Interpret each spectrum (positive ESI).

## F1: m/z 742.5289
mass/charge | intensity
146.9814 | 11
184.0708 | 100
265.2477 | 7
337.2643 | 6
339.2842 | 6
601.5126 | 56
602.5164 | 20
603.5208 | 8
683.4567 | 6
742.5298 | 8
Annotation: Precursor loses C2H8NO4P to 601.5126. Formula candidates: C39H78NNaO8P+ (score 0.16, explains 90%). Elutes at 12.4 min.

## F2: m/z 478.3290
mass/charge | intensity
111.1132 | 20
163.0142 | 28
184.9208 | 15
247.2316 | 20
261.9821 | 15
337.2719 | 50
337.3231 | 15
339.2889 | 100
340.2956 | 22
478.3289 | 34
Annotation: Formula candidates: C24H49NO6P+ (score 0.17, explains 48%). Elutes at 16.3 min.

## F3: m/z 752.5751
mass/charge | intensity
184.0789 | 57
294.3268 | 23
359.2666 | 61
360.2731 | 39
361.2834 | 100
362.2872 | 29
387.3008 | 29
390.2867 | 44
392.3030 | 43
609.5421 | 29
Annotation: Best ion formula, uncertain: C47H78NO6+. This scan alone may not settle the call. Elutes at 12.6 min.
Peak assignments: 360.2731: C19H38NO5+; 387.3008: C29H39+; 390.2867: C20H40NO6+

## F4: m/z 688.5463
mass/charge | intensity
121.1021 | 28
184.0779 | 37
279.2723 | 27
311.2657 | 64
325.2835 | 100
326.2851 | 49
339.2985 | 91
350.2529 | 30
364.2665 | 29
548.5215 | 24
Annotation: Small ions: 121.1021 C9H13+. Elutes at 12.6 min.

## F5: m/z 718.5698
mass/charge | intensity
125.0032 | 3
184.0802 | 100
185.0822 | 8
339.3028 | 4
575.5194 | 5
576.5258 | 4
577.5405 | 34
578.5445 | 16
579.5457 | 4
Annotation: Formula candidates: C40H81NO7P+ (score 0.34, explains 85%). Elutes at 12.6 min.

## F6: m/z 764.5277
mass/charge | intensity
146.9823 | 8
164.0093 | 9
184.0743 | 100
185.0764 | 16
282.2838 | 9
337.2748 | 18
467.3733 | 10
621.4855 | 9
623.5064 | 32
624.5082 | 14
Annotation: Ion formula C43H75NO8P+; adduct and structure open. Likely class: Glycerophospholipids. This scan alone may not settle the call. Elutes at 11.6 min.
Peak assignments: 164.0093: C4H7NO4P+; 337.2748: C21H37O3+; 467.3733: C28H51O5+; 623.5064: C41H67O4+

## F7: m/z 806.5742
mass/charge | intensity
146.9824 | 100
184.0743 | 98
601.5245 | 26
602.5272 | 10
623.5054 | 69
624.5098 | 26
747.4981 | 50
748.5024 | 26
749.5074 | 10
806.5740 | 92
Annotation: A weak lead: PC 38:6, C46H80NO8P, [M+H]+. This scan alone may not settle the call. Elutes at 12.4 min.
Peak assignments: 146.9824: C4H4O4P+; 623.5054: C41H67O4+; 747.4981: C43H72O8P+ (loss of C3H9N); 806.5740: C46H81NO8P+ precursor

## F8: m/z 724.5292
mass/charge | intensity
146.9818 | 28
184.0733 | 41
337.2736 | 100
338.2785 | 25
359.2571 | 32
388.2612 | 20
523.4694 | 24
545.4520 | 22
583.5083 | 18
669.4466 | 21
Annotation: Best ion formula, uncertain: C39H76NNaO7P+. Another ion of the same compound would help confirm this. Elutes at 11.9 min.
Peak assignments: 146.9818: C2H5NaO4P+; 337.2736: C21H37O3+

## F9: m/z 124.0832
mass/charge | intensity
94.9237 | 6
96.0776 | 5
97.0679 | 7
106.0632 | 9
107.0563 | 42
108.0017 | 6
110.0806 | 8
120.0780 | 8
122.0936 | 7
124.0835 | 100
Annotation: Precursor loses NH3 to 107.0563. Formula candidates: C4H11N3Na+ (score 0.08, explains 36%). Elutes at 16.2 min.

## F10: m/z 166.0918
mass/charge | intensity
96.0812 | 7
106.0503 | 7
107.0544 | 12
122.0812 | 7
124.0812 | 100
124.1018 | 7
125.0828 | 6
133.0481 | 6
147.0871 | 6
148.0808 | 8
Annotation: Precursor loses C2H2O to 124.0812. Elutes at 16.2 min.

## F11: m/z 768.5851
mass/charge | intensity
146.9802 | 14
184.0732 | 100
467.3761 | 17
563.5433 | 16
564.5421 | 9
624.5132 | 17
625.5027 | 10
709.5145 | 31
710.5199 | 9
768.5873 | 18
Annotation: Probably PC O-36:4, C44H82NO7P, as [M+H]+. Elutes at 11.6 min.
Peak assignments: 709.5145: C41H74O7P+ (loss of C3H9N)

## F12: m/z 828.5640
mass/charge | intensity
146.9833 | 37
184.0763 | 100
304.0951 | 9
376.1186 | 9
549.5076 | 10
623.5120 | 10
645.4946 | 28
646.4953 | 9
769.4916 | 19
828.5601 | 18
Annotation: Precursor loses C3H9N to 769.4916. Elutes at 11.7 min.

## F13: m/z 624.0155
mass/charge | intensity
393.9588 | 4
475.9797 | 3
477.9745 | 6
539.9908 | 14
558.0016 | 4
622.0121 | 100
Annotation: Reads as inorganic or metal-containing ion. Elutes at 11.4 min.

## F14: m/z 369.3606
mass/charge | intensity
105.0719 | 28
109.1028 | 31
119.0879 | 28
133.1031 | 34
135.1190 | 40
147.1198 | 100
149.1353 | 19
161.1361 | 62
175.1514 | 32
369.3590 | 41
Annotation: Unassigned. Elutes at 12.1 min.

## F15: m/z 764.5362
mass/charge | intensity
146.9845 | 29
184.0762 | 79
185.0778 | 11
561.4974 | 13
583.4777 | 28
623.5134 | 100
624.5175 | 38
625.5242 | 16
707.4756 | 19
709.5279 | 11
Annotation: Precursor loses C2H8NO4P to 623.5134. Elutes at 11.8 min.

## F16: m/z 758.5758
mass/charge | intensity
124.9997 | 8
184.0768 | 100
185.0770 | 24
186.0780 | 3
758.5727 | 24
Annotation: A weak lead: PC 34:2, C42H80NO8P, [M+H]+. Elutes at 12.2 min.
Peak assignments: 124.9997: C2H6O4P+; 758.5727: C42H81NO8P+ precursor

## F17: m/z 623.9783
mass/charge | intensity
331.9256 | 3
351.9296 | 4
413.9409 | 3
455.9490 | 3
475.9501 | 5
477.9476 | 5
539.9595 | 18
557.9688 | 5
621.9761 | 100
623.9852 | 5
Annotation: Reads as inorganic or metal-containing ion. Elutes at 13.7 min.

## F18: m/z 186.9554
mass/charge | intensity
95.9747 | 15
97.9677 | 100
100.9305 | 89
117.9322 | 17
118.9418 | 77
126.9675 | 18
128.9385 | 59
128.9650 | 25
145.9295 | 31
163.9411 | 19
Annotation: Reads as inorganic or metal-containing ion. This scan alone may not settle the call. Elutes at 16.8 min.

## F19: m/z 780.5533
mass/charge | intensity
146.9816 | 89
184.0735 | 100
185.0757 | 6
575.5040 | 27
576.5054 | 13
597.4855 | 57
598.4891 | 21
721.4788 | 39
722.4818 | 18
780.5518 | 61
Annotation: Best ion formula, uncertain: C42H80NNaO8P+. Likely class: Glycerophospholipids. Elutes at 12.2 min.
Peak assignments: 146.9816: C2H5NaO4P+; 721.4788: C39H71NaO8P+ (loss of C3H9N); 780.5518: C42H80NNaO8P+ precursor

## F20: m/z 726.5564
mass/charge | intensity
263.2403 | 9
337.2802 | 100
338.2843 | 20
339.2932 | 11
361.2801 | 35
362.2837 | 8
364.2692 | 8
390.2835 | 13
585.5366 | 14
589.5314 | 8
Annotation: Precursor loses C2H8NO4P to 585.5366. Elutes at 12.5 min.

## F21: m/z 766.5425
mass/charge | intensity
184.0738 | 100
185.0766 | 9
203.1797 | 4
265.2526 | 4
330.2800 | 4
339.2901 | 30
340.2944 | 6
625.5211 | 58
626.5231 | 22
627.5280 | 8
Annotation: Ion formula C43H77NO8P+; adduct and structure open. Likely class: Glycerophospholipids. This scan alone may not settle the call. Elutes at 12.1 min.
Peak assignments: 203.1797: C15H23+; 339.2901: C21H39O3+; 625.5211: C41H69O4+

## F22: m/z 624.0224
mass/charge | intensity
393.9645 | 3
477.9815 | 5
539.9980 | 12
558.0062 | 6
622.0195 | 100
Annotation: Reads as inorganic or metal-containing ion. This scan alone may not settle the call. Elutes at 11.4 min.

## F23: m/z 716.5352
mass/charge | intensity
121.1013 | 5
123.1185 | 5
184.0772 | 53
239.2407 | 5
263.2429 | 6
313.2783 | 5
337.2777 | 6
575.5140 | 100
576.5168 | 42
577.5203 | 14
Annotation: Precursor loses C2H8NO4P to 575.5140. Small ions: 121.1013 C9H13+. Elutes at 12.0 min.

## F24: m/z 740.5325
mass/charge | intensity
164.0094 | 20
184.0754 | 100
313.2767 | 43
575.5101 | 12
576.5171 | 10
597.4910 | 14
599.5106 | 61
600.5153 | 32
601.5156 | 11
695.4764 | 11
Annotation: Precursor loses C2H7N to 695.4764, C2H8NO4P to 599.5106. Elutes at 12.1 min.

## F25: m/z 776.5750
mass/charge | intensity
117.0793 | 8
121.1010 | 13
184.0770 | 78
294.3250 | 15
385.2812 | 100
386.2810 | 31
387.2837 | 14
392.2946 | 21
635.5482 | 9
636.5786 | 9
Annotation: Best ion formula, uncertain: C42H83NO9P+. This scan alone may not settle the call. Elutes at 12.8 min.
Peak assignments: 121.1010: C9H13+

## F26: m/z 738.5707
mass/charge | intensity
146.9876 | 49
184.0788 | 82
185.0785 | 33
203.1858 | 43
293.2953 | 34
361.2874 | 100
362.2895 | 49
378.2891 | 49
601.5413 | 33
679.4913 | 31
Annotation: No confident match or formula. Elutes at 12.6 min.

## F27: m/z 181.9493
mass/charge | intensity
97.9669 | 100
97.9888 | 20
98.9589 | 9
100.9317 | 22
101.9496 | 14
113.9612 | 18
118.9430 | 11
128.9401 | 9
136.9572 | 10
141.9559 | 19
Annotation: Reads as inorganic or metal-containing ion. This scan alone may not settle the call. Elutes at 16.7 min.

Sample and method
Sample origin: Homo sapiens
Mass spectrometer: maXis
Material: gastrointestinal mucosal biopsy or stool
Method: organic extract, maXis
Dataset: Human dataset
MassIVE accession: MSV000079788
